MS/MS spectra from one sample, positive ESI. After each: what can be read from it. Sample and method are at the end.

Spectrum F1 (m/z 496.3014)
104.108, 4; 124.999, 12 <C2H6O4P+>; 129.100, 3; 159.093, 4; 161.134, 4; 166.061, 7 <C5H13NO3P+>;
171.120, 6; 175.115, 5; 184.073, 100; 185.078, 13; 186.083, 5; 187.148, 4 <C14H19+>;
199.149, 4; 287.131, 4; 319.245, 4 <C17H35O5+>; 431.158, 3; 458.373, 5; 478.288, 5 <C23H45NO7P+ (loss of H2O)>;
493.390, 6; 494.228, 4; 494.295, 4; 494.395, 8
ID: A weak lead: PC 15:0, C23H46NO8P, [M+H]+. Confidence 0.68. RT = 5.2 min

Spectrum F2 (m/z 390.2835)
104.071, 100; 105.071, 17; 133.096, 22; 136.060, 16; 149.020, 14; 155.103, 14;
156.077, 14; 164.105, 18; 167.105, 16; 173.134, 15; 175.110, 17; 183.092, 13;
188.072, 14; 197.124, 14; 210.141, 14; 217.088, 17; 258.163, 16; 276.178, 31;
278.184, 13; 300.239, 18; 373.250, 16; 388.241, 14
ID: Small ions: 133.096 C5H13N2O2+, 104.071 C4H10NO2+. Formula candidates: C20H40NO6+ 0.27. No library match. RT = 5.3 min

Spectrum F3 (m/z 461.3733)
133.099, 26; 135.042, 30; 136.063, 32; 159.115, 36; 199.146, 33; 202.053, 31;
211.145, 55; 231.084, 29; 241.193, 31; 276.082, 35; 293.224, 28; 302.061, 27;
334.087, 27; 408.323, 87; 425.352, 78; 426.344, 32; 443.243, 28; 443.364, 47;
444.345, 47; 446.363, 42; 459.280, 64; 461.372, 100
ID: [M+H-H2O]+ of C28H50N2O4; a weak lead is Putrescine-CA, CC(CCC(=O)NCCCCN)C1CCC2C3C(O)CC4CC(O)CCC4(C)C3CC(O)C12C or something close to it. RT = 5.4 min

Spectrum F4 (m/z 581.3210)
101.069, 3; 110.070, 2; 112.085, 10; 129.102, 5; 185.165, 3; 213.115, 2;
425.353, 7; 443.365, 6; 444.365, 5 <C25H50NO5+>; 448.329, 10; 461.374, 15; 462.376, 5;
466.344, 10; 467.341, 2; 483.354, 100 <C28H48N2NaO3+ (loss of H2O4S)>; 484.354, 44; 485.355, 16; 501.366, 6 <C28H50N2NaO4+ (loss of SO3)>;
502.363, 22; 503.367, 8; 579.342, 6; 581.321, 5 <C28H50N2NaO7S+ precursor>
ID: C28H50N2NaO7S+; most likely C28H50N2O7S as [M+Na]+. No structure assigned. Likely class: Steroids and steroid derivatives. Confidence 0.89. RT = 5.4 min.
Candidates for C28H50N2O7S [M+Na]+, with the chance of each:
CC(CCC(=O)NCCCCN)C1CCC2C3C(O)CC4CC(OS(=O)(=O)O)CCC4(C)C3CC(O)C12C (in silico) (13%)
CC(CCC(=O)NCCCCN)C1CCC2C3C(O)CC4CC(O)CCC4(C)C3CC(OS(=O)(=O)O)C12C (in silico) (5%)
CC(CCC(=O)NCCCCN)C1CCC2C3C(OS(=O)(=O)O)CC4CC(O)CCC4(C)C3CC(O)C12C (in silico) (4%)
something else (78%)

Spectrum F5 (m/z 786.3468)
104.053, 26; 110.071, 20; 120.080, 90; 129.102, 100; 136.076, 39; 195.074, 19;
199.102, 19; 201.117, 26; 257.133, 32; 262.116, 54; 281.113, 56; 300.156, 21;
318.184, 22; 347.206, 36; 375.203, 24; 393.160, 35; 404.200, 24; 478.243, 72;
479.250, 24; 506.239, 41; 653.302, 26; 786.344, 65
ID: Small ions: 120.080 C8H10N+. No confident formula. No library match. RT = 5.4 min

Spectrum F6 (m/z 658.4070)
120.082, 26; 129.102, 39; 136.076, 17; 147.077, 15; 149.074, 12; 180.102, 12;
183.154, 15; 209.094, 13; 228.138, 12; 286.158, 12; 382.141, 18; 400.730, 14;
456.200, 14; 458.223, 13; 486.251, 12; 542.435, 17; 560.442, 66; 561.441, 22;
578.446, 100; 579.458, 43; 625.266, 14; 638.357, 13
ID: Neutral losses: SO3 to 578.446. Small ions: 136.076 C8H10NO+. No confident formula. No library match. RT = 5.4 min

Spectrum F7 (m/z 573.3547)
118.086, 10 <C5H12NO2+>; 120.078, 11; 121.103, 9; 129.104, 19; 177.091, 9 <C11H13O2+>; 183.112, 11 <C9H15N2O2+>;
185.163, 14 <C10H21N2O+>; 215.142, 10 <C15H19O+>; 319.237, 13 <C19H31N2O2+>; 337.244, 24; 338.129, 11; 355.264, 9 <C21H39O2S+>;
422.334, 14; 439.366, 63 <C26H51N2OS+>; 457.375, 54; 458.383, 37 <C26H52NO5+>; 475.385, 100 <C29H51N2O3+ (loss of H2O4S)>; 476.390, 31;
493.398, 33 <C29H53N2O4+ (loss of SO3)>; 494.406, 15; 571.294, 10; 571.416, 15
ID: C29H53N2O7S+; most likely C29H52N2O7S as [M+H]+. No structure assigned. Likely class: Steroids and steroid derivatives. A better scan would help confirm this. Confidence 0.90. RT = 5.5 min.
Candidates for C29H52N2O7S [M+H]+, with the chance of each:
CC(CCC(=O)NCCCCCN)C1CCC2C3C(O)CC4CC(OS(=O)(=O)O)CCC4(C)C3CC(O)C12C (in silico) (15%)
something else (85%)

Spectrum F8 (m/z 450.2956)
95.058, 12; 110.070, 40 <C5H8N3+>; 111.072, 10; 112.087, 16; 120.079, 11; 140.071, 32 <C7H10NO2+>;
144.103, 10; 156.077, 22; 180.114, 10 <C11H16O2+•>; 256.107, 9; 261.104, 10; 275.204, 10;
370.176, 10; 404.291, 50 <C23H38N3O3+ (loss of CH2O2)>; 405.296, 25 <C23H39N3O3+•>; 405.340, 10; 406.341, 12; 432.277, 14;
432.348, 16; 447.269, 12; 448.276, 20; 450.294, 100 <C24H40N3O5+ precursor>
ID: Ion formula probably C24H40N3O5+. Confidence 0.58. RT = 5.5 min

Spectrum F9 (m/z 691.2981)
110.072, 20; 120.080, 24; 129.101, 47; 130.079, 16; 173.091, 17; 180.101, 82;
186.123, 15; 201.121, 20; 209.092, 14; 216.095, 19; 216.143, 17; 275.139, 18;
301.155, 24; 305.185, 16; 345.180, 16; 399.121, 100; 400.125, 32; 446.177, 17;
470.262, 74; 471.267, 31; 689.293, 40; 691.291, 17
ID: Small ions: 120.080 C8H10N+. No confident formula. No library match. RT = 5.5 min

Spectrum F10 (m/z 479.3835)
147.116, 4; 154.120, 6; 161.130, 3; 171.147, 4; 199.149, 5; 213.166, 4;
229.159, 3; 295.241, 3; 319.239, 5 <C19H31N2O2+>; 331.272, 4 <C21H35N2O+>; 337.252, 6; 408.323, 26 <C28H42NO+ (loss of H9NO3)>;
409.326, 8; 425.353, 41 <C28H45N2O+ (loss of 3 H2O)>; 426.344, 22; 427.342, 10; 443.362, 100 <C28H47N2O2+ (loss of 2 H2O)>; 444.363, 37;
445.362, 9; 461.372, 44 <C28H49N2O3+ (loss of H2O)>; 462.375, 14; 479.382, 99 <C28H51N2O4+ precursor>
ID: [M+H]+ of C28H50N2O4; probably Putrescine-CA, CC(CCC(=O)NCCCCN)C1CCC2C3C(O)CC4CC(O)CCC4(C)C3CC(O)C12C or a near isomer. Likely class: Steroids and steroid derivatives. Confidence 0.88. RT = 5.5 min.
Candidates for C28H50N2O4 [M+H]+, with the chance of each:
Putrescine-CA, CC(CCC(=O)NCCCCN)C1CCC2C3C(O)CC4CC(O)CCC4(C)C3CC(O)C12C (48%)
CC(CCC(=O)NCCCCN)C1CCC2C3C(O)C(O)C4CC(O)CCC4(C)C3CCC12C (in silico) (3%)
something else (49%)

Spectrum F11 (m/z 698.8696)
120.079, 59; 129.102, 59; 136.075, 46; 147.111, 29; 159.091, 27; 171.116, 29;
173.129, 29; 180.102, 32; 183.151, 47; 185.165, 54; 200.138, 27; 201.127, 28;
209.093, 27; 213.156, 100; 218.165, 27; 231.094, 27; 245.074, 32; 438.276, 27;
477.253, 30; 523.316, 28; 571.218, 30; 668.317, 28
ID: Small ions: 171.116 C13H15+, 159.091 C10H11N2+, 147.111 C6H15N2O2+. No confident formula. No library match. RT = 5.5 min

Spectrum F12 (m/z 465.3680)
158.117, 16 <C8H16NO2+>; 185.129, 14 <C9H17N2O2+>; 199.146, 16 <C15H19+>; 209.134, 14; 213.166, 20; 269.195, 15;
337.253, 17 <C24H33O+>; 394.311, 91 <C27H40NO+ (loss of H9NO3)>; 395.313, 35; 411.336, 52 <C27H43N2O+ (loss of 3 H2O)>; 412.322, 83; 413.325, 29;
428.353, 14; 429.345, 51 <C27H45N2O2+ (loss of 2 H2O)>; 430.339, 48; 431.323, 23 <C26H43N2O3+ (loss of CH6O)>; 445.379, 51; 446.373, 26;
447.355, 40 <C27H47N2O3+ (loss of H2O)>; 448.352, 31; 463.389, 31; 465.368, 100 <C27H49N2O4+ precursor>
ID: [M+H]+ of C27H48N2O4; probably 1,3-diaminopropane-CA, CC(CCC(=O)NCCCN)C1CCC2C3C(O)CC4CC(O)CCC4(C)C3CC(O)C12C or a near isomer. Confidence 0.76. RT = 5.6 min.
Candidates, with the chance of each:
CNCCNC(=O)CCC(C)C1CCC2C3C(O)CC4CC(O)CCC4(C)C3CC(O)C12C as [M+H]+ (21%)
1,3-diaminopropane-CA, CC(CCC(=O)NCCCN)C1CCC2C3C(O)CC4CC(O)CCC4(C)C3CC(O)C12C as [M+H]+ (21%)
CC(CCC(=O)NC1CC1)C1CCC2C3C(O)CC4CC(O)CCC4(C)C3CC(O)C12C as [M+NH4]+ (14%)
C=CCNC(=O)CCC(C)C1CCC2C3C(O)CC4CC(O)CCC4(C)C3CC(O)C12C as [M+NH4]+ (7%)
something else (37%)

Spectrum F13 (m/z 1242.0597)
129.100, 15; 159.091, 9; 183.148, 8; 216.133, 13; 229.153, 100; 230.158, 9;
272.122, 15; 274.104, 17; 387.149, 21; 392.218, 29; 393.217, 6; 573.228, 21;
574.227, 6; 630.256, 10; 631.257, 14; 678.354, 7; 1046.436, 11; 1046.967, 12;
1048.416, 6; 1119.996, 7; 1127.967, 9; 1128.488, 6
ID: Small ions: 159.091 C10H11N2+. No confident formula. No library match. RT = 5.6 min

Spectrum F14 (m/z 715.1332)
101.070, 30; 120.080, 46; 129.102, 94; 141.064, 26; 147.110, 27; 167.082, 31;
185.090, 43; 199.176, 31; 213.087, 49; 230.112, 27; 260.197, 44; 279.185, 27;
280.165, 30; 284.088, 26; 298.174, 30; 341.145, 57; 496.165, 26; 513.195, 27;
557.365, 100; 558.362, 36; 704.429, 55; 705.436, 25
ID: Small ions: 120.080 C8H10N+, 101.070 C4H9N2O+. No confident formula. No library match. RT = 5.6 min

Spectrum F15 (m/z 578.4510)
120.081, 6 <C8H10N+>; 129.103, 7; 171.148, 6 <C9H19N2O+>; 185.087, 6; 201.124, 5 <C12H15N3+•>; 337.250, 7;
373.276, 5; 394.309, 5; 407.186, 6; 430.330, 5 <C27H44NO3+>; 454.303, 5; 485.791, 5;
487.286, 7; 524.423, 25; 525.421, 9 <C30H57N2O5+ (loss of C3H3N)>; 536.288, 5; 542.431, 29 <C33H56N3O3+ (loss of 2 H2O)>; 543.436, 10;
560.439, 16 <C33H58N3O4+ (loss of H2O)>; 561.439, 13; 576.333, 8; 578.451, 100 <C33H60N3O5+ precursor>
ID: Ion formula probably C33H60N3O5+. Confidence 0.80. RT = 5.6 min

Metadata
Species: Mus musculus
Instrument: maXis
Preparation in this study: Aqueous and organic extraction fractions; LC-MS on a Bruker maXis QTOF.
This injection: extract: aqueous
Title: Mouse dataset
Accession: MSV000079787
